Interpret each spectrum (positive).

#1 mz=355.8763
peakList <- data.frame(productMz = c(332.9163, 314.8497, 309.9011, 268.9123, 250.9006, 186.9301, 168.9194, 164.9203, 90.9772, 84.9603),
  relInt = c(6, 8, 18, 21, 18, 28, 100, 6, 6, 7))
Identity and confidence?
Likely inorganic or metal-containing ion. Confidence 0.80. Retention 104 s.

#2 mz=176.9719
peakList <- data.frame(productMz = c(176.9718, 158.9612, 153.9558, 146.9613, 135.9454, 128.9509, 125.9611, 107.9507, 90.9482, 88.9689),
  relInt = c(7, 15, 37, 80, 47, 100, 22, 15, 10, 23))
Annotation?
Likely inorganic or metal-containing ion. Confidence 0.80. Retention 158 s.

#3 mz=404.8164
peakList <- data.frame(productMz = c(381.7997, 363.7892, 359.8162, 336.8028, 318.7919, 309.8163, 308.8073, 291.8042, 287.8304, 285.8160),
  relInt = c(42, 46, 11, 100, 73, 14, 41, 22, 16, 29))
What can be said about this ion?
Likely inorganic or metal-containing ion. Confidence 0.80. Retention 145 s.

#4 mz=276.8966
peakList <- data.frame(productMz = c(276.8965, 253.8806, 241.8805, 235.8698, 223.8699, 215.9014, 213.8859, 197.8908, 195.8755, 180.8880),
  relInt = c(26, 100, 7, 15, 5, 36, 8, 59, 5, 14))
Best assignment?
Likely inorganic or metal-containing ion. Confidence 0.80. Retention 163 s.

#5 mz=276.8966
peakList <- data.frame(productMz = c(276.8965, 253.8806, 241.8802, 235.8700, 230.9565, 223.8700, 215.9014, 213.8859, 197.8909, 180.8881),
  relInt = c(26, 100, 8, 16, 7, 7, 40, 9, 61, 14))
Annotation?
Likely inorganic or metal-containing ion. Confidence 0.80. Retention 119 s.

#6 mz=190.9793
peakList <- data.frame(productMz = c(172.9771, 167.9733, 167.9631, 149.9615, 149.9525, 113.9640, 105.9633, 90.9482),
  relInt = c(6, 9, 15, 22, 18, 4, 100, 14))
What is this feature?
Likely inorganic or metal-containing ion. Confidence 0.80. Retention 151 s.

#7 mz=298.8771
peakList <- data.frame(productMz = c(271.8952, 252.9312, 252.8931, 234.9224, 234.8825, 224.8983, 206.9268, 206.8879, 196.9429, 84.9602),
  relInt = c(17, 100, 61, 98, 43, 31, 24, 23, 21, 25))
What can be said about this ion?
Likely inorganic or metal-containing ion. Confidence 0.65. Retention 102 s.

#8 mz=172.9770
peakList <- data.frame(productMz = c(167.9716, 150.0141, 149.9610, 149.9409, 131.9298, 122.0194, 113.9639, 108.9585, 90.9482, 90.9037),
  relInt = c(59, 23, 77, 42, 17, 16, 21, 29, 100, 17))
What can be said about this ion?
Likely inorganic or metal-containing ion. Confidence 0.80. Retention 118 s.

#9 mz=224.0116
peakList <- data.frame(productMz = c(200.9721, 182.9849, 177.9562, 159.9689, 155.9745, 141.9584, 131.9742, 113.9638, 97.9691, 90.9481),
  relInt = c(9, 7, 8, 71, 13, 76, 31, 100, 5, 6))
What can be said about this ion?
Likely inorganic or metal-containing ion. Confidence 0.80. Retention 100 s.

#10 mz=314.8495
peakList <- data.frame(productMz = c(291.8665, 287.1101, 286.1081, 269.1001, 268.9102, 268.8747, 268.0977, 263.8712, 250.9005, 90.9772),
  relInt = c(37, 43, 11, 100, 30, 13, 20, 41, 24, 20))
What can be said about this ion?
Likely inorganic or metal-containing ion. Confidence 0.65. Retention 136 s.

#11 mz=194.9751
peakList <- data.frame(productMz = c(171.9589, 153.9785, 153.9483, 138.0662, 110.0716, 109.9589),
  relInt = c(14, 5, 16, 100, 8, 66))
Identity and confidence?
No confident match or formula. Retention 143 s.

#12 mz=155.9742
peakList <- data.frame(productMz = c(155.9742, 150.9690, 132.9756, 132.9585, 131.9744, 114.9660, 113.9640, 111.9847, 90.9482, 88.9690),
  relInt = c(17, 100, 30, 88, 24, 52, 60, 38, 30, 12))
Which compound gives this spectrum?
Likely inorganic or metal-containing ion. Confidence 0.80. Retention 152 s.

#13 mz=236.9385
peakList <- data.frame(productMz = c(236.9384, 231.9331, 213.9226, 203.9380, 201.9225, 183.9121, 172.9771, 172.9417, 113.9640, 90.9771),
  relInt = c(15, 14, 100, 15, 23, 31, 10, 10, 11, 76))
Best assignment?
Likely inorganic or metal-containing ion. Confidence 0.80. Retention 158 s.

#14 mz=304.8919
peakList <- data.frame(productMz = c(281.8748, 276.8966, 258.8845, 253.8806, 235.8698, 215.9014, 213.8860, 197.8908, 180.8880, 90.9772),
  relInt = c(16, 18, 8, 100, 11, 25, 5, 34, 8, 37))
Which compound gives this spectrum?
Likely inorganic or metal-containing ion. Confidence 0.80. Retention 142 s.

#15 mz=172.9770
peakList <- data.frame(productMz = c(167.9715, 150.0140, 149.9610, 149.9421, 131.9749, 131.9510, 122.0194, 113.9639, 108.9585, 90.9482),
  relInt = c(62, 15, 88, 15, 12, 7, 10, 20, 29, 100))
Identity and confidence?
Likely inorganic or metal-containing ion. Confidence 0.80. Retention 143 s.

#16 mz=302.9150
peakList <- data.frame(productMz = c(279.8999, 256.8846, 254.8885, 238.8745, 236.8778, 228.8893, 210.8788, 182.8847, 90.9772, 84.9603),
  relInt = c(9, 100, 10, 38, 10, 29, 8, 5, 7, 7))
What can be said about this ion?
Likely inorganic or metal-containing ion. Confidence 0.80. Retention 103 s.

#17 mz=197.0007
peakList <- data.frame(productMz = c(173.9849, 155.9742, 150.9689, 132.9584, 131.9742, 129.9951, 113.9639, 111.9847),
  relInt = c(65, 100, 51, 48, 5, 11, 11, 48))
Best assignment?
Likely inorganic or metal-containing ion. Confidence 0.80. Retention 147 s.

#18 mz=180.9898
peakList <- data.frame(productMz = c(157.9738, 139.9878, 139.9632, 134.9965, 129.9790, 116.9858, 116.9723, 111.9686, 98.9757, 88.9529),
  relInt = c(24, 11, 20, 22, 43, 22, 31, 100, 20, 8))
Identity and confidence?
Likely inorganic or metal-containing ion. Confidence 0.80. Retention 107 s.

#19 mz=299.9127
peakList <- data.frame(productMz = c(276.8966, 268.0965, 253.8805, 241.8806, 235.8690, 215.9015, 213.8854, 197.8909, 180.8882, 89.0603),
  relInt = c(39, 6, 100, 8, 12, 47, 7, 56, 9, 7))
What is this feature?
Likely inorganic or metal-containing ion. Confidence 0.80. Retention 113 s.

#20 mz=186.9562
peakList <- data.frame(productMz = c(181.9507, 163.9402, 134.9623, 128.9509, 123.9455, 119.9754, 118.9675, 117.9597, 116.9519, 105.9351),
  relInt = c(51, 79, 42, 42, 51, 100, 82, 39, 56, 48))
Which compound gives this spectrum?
Likely inorganic or metal-containing ion. Confidence 0.80. Retention 135 s.

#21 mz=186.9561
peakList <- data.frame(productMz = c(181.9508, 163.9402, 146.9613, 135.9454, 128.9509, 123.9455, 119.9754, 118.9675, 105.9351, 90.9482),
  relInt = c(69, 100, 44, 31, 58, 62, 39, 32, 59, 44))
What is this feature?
Likely inorganic or metal-containing ion. Confidence 0.80. Retention 159 s.

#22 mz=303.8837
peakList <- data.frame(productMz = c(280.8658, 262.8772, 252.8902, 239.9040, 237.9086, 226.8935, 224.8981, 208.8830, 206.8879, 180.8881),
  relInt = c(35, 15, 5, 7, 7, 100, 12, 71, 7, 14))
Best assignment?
Likely inorganic or metal-containing ion. Confidence 0.80. Retention 150 s.

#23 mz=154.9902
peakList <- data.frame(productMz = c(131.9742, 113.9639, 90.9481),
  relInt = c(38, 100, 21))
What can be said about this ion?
Likely inorganic or metal-containing ion. Confidence 0.80. Retention 140 s.

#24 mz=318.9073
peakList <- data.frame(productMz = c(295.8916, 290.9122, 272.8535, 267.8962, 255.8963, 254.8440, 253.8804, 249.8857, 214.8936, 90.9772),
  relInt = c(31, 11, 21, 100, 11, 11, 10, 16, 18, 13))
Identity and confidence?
Likely inorganic or metal-containing ion. Confidence 0.80. Retention 116 s.

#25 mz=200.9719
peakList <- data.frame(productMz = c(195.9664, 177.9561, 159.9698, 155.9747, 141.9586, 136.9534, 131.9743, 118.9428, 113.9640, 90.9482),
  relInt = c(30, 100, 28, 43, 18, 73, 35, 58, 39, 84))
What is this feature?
Likely inorganic or metal-containing ion. Confidence 0.80. Retention 161 s.

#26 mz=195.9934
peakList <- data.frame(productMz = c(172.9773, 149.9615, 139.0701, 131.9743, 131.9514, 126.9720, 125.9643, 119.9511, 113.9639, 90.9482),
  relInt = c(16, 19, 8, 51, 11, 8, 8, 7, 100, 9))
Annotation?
Likely inorganic or metal-containing ion. Confidence 0.80. Retention 150 s.

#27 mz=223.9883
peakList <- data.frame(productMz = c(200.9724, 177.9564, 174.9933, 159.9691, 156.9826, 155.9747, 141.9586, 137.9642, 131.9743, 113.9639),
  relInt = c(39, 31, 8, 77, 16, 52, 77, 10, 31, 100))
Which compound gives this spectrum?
Likely inorganic or metal-containing ion. Confidence 0.80. Retention 158 s.

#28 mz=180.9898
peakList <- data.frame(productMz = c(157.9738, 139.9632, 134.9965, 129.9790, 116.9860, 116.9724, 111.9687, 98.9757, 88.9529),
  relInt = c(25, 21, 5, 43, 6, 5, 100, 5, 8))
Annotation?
Likely inorganic or metal-containing ion. Confidence 0.80. Retention 146 s.

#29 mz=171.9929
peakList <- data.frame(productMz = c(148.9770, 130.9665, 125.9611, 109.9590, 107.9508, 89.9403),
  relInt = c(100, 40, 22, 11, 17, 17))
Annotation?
Likely inorganic or metal-containing ion. Confidence 0.80. Retention 148 s.

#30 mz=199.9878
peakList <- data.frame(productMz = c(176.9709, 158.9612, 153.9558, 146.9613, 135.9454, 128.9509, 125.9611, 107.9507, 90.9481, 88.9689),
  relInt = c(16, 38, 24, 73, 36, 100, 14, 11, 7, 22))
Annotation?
Likely inorganic or metal-containing ion. Confidence 0.80. Retention 156 s.

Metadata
MS platform: Q Exactive
Study design: Functional metabolomics of solid-phase extracted (PPL) dissolved organic matter from California Current Ecosystem seawater. Native spray mass spectrometry with iron addition is used to detect metal-binding compounds such as siderophores.
Preparation in this study: PPL solid-phase extracts of seawater, native spray infusion with iron addition, Q Exactive mass spectrometer.
Run type: pooled QC
Method: native spray with iron addition, Q Exactive
Study: CCE 2017 Functional Metabolomics (Native Spray - Iron Addition)
Accession: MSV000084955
